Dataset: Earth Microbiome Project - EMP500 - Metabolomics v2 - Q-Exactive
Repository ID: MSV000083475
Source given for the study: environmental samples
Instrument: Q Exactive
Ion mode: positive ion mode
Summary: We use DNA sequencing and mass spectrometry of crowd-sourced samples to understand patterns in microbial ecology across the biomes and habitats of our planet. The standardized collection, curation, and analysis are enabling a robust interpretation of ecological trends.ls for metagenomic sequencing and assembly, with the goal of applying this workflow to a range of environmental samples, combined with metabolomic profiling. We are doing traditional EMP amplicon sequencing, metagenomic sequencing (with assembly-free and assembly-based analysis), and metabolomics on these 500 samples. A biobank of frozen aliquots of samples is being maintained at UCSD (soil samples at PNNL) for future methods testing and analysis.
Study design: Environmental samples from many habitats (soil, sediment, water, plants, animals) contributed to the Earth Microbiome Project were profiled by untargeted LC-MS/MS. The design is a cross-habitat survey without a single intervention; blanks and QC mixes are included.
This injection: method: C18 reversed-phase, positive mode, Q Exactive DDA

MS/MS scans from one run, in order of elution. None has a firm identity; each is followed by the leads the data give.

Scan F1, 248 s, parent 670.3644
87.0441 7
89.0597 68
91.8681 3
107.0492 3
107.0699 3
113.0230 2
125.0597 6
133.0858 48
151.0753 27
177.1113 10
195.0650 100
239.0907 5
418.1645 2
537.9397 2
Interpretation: Small ions: 133.0858 C6H13O3+, 125.0597 C7H9O2+, 89.0597 C4H9O2+, 87.0441 C4H7O2+. Often a marker: 133.0858 (polyethylene glycol unit), 89.0597 (polyethylene glycol unit); isomers are possible.

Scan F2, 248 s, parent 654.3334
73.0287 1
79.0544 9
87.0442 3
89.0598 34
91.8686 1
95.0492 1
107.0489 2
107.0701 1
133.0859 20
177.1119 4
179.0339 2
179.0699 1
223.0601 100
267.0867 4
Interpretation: Small ions: 133.0859 C6H13O3+, 89.0598 C4H9O2+, 79.0544 C6H7+. Often a marker: 133.0859 (polyethylene glycol unit), 89.0598 (polyethylene glycol unit); isomers are possible.

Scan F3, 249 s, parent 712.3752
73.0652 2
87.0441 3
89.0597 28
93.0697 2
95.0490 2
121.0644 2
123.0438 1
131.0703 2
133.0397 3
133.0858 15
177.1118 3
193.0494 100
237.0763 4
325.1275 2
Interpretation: Likely formula C32H54O16 ([M+NH4]+, ion C32H58NO16+).
Peak formulas, by exact mass: 89.0597 C4H9O2+; 133.0858 C6H13O3+; 193.0494 C10H9O4+; 237.0763 C12H13O5+

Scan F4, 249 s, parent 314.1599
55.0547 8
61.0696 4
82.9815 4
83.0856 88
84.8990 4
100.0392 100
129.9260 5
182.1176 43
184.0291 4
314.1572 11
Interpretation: Precursor loses C5H8O4 to 182.1176. Ranked ion formulas (unconfirmed): C15H24NO6+ (74% of fragment height). Under C15H24NO6+: peaks explained: 182.1176 C10H16NO2+, 100.0392 C4H6NO2+, 83.0856 C6H11+, 55.0547 C4H7+.

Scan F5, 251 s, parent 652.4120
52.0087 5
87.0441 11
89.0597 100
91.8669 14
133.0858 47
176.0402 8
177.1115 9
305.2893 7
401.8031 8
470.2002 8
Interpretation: [M+NH4]+ of C28H58O15, probably HO-PEG14-OH, OCCOCCOCCOCCOCCOCCOCCOCCOCCOCCOCCOCCOCCOCCO. Class: Organooxygen compounds.
Peak formulas, by exact mass: 87.0441 C4H7O2+; 89.0597 C4H9O2+ from *CCOCCO; 133.0858 C6H13O3+ from *CCOCCOCCO; 177.1115 C8H17O4+ from *CCOCCOCCOCCO
Structure candidates for C28H58O15 [M+NH4]+, most likely first: HO-PEG14-OH, OCCOCCOCCOCCOCCOCCOCCOCCOCCOCCOCCOCCOCCOCCO (0.83); something else (0.17)

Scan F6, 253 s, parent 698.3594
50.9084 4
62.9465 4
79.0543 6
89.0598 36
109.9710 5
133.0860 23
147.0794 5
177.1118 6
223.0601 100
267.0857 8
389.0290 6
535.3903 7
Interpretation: Small ions: 133.0860 C6H13O3+, 89.0598 C4H9O2+, 79.0543 C6H7+. Often a marker: 133.0860 (polyethylene glycol unit), 89.0598 (polyethylene glycol unit); isomers are possible.

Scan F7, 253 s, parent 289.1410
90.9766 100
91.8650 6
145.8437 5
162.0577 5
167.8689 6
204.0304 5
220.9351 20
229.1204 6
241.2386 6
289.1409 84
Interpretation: Best ion formula, uncertain: C15H22NaO4+. A better scan would help confirm this. Some main peaks are unassigned, so the spectrum may be mixed.

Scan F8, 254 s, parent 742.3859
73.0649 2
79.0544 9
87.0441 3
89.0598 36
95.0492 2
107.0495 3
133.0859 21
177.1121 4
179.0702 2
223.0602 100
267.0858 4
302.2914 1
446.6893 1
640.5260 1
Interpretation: Small ions: 133.0859 C6H13O3+, 89.0598 C4H9O2+, 79.0544 C6H7+. Often a marker: 133.0859 (polyethylene glycol unit), 89.0598 (polyethylene glycol unit); isomers are possible.

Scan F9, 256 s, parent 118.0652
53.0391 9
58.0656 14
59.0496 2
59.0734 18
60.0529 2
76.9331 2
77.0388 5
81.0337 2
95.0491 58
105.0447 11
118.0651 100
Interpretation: Best ion formula, uncertain: C8H8N+.

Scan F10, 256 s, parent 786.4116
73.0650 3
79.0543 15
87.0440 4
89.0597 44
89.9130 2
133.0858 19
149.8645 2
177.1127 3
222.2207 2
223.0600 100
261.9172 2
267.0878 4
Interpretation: Small ions: 133.0858 C6H13O3+, 89.0597 C4H9O2+, 79.0543 C6H7+. Often a marker: 133.0858 (polyethylene glycol unit), 89.0597 (polyethylene glycol unit); isomers are possible.

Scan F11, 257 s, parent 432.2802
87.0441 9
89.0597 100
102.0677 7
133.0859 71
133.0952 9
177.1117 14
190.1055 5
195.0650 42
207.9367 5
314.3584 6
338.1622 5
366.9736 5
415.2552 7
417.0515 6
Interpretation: [M+NH4]+ of C18H38O10, probably Nonaethylene glycol, OCCOCCOCCOCCOCCOCCOCCOCCOCCO. Class: Organooxygen compounds.
Peak formulas, by exact mass: 87.0441 C4H7O2+; 89.0597 C4H9O2+ from *CCOCCO; 133.0859 C6H13O3+ from *CCOCCOCCO; 177.1117 C8H17O4+ from *CCOCCOCCOCCO; 195.0650 C10H11O4+; 415.2552 C18H39O10+ loss of NH3
Structure candidates for C18H38O10 [M+NH4]+, most likely first: Nonaethylene glycol, OCCOCCOCCOCCOCCOCCOCCOCCOCCO (0.84); something else (0.16)

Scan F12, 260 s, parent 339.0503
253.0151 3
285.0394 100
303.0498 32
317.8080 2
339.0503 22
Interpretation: Best ion formula, uncertain: C18H11O7+. May be an in-source fragment.
Peak formulas, by exact mass: 285.0394 C15H9O6+ loss of C3H2O; 339.0503 C18H11O7+ precursor

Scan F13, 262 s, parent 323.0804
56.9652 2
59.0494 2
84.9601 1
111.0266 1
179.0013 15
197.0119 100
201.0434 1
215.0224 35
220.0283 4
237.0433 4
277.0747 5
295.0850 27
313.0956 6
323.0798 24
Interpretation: Reads as metal adduct ion.

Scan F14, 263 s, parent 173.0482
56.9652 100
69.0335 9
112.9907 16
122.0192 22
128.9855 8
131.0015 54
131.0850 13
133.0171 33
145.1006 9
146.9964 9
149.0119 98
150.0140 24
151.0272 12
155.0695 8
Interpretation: Reads as calcium adduct ion (CaC6H13O3+).

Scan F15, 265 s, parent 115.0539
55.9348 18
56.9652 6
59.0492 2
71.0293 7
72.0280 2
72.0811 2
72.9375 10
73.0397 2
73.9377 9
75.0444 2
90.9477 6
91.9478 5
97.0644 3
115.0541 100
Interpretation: Reads as inorganic or metal-containing ion. A better scan would help confirm this.

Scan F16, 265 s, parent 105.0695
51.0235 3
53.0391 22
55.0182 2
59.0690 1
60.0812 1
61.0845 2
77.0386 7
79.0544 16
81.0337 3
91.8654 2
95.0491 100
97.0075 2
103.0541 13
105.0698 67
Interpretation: Composition C8H9+; not identified further. A better scan would help confirm this.

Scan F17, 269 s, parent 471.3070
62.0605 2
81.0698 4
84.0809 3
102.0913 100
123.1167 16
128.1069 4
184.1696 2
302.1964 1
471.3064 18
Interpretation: Best ion formula, uncertain: C24H43N2O7+.
Peak formulas, by exact mass: 81.0698 C6H9+; 102.0913 C5H12NO+; 123.1167 C9H15+; 471.3064 C24H43N2O7+ precursor

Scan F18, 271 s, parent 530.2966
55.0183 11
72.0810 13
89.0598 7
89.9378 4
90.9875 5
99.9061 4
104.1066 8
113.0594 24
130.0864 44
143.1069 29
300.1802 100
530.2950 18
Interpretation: Ranked ion formulas (unconfirmed): C26H44NO10+ (86% of fragment height); C27H48NO5S2+ (86% of fragment height). Under C26H44NO10+: peaks explained: 300.1802 C15H26NO5+, 143.1069 C8H15O2+, 113.0594 C6H9O2+, 89.0598 C4H9O2+, 55.0183 C3H3O+.

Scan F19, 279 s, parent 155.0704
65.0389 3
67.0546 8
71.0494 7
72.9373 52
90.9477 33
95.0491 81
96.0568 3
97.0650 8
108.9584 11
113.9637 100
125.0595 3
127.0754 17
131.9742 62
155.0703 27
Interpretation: Composition C8H11O3+; not identified further. Some main peaks are unassigned, so the spectrum may be mixed.

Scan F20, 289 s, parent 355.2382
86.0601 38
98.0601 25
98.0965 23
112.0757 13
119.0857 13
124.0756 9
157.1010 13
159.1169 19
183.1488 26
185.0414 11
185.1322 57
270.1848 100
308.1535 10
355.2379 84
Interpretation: Best ion formula, uncertain: C22H31N2O2+.
Peak formulas, by exact mass: 86.0601 C4H8NO+; 98.0601 C5H8NO+; 98.0965 C6H12N+; 112.0757 C6H10NO+; 119.0857 C9H11+; 124.0756 C7H10NO+; 157.1010 C12H13+; 159.1169 C12H15+; 183.1488 C10H19N2O+; 185.1322 C14H17+; 270.1848 C18H24NO+ loss of C4H7NO; 355.2379 C22H31N2O2+ precursor

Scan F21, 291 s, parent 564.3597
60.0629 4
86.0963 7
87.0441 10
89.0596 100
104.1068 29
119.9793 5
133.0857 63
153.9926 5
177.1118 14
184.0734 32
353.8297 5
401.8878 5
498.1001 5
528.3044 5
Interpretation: Small ions: 133.0857 C6H13O3+, 104.1068 C5H14NO+, 89.0596 C4H9O2+, 87.0441 C4H7O2+, 86.0963 C5H12N+. Often a marker: 133.0857 (polyethylene glycol unit), 104.1068 (choline), 89.0596 (polyethylene glycol unit); isomers are possible.

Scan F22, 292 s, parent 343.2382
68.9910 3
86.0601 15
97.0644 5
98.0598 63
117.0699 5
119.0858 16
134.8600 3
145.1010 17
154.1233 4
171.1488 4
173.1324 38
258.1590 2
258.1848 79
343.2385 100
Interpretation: Ranked ion formulas (unconfirmed): C21H31N2O2+ (89% of fragment height). The first would be C21H30N2O2 as [M+H]+. Under C21H31N2O2+: peaks explained: 258.1848 C17H24NO+, 173.1324 C13H17+, 171.1488 C9H19N2O+, 154.1233 C9H16NO+, 145.1010 C11H13+, 119.0858 C9H11+, 117.0699 C9H9+, 98.0598 C5H8NO+, 97.0644 C6H9O+, 86.0601 C4H8NO+.

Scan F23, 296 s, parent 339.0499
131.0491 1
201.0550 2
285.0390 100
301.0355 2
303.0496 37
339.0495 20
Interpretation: Best ion formula, uncertain: C18H11O7+.
Peak formulas, by exact mass: 285.0390 C15H9O6+ loss of C3H2O; 339.0495 C18H11O7+ precursor

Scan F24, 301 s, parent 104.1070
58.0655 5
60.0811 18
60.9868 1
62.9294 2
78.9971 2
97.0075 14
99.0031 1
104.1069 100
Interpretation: [M]+ of C5H14NO; probably Choline, C[N+](C)(C)CCO or a near isomer.
Peak formulas, by exact mass: 58.0655 C3H8N+ loss of C2H6O; 60.0811 C3H10N+ loss of C2H4O; 104.1069 C5H14NO+ precursor
Structure candidates for C5H14NO [M]+, most likely first: Choline, C[N+](C)(C)CCO (0.50); something else (0.50)

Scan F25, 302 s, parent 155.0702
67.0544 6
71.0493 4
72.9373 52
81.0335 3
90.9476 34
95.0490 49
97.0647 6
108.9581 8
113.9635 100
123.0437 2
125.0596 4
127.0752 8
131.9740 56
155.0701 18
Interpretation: Composition C8H11O3+; not identified further. Some main peaks are unassigned, so the spectrum may be mixed.

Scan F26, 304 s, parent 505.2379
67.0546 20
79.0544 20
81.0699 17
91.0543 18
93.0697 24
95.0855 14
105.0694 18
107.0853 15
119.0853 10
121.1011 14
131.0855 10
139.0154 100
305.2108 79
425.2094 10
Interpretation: Small ions: 131.0855 C10H11+, 121.1011 C9H13+, 119.0853 C9H11+, 107.0853 C8H11+, 105.0694 C8H9+, 95.0855 C7H11+, 93.0697 C7H9+, 91.0543 C7H7+, 81.0699 C6H9+, 79.0544 C6H7+, 67.0546 C5H7+. Often a marker: 91.0543 (benzyl or tropylium); isomers are possible.

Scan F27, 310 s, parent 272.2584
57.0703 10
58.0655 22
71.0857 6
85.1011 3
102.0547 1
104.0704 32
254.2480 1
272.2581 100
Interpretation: [M+H]+ of C16H33NO2; probably 2-(Dodecyldimethylammonio)acetate, CCCCCCCCCCCC[N+](C)(C)CC(=O)[O-] or a near isomer. Class: Carboxylic acids and derivatives.
Peak formulas, by exact mass: 57.0703 C4H9+; 58.0655 C3H8N+; 71.0857 C5H11+; 85.1011 C6H13+; 104.0704 C4H10NO2+; 254.2480 C16H32NO+ loss of H2O; 272.2581 C16H34NO2+ precursor
Structure candidates for C16H33NO2 [M+H]+, most likely first: 2-(Dodecyldimethylammonio)acetate, CCCCCCCCCCCC[N+](C)(C)CC(=O)[O-] (0.82); something else (0.18)

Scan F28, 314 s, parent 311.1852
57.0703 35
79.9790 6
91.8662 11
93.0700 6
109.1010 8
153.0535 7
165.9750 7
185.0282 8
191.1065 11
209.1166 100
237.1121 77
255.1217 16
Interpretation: Likely formula C17H26O5 ([M+H]+, ion C17H27O5+).
Peak formulas, by exact mass: 57.0703 C4H9+; 93.0700 C7H9+; 109.1010 C8H13+; 153.0535 C8H9O3+; 191.1065 C12H15O2+; 209.1166 C12H17O3+; 237.1121 C13H17O4+ loss of C4H10O; 255.1217 C13H19O5+ loss of C4H8

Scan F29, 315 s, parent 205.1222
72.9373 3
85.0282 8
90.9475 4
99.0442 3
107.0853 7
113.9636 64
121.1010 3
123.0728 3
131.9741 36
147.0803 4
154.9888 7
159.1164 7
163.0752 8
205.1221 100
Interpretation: Composition C13H17O2+; not identified further.
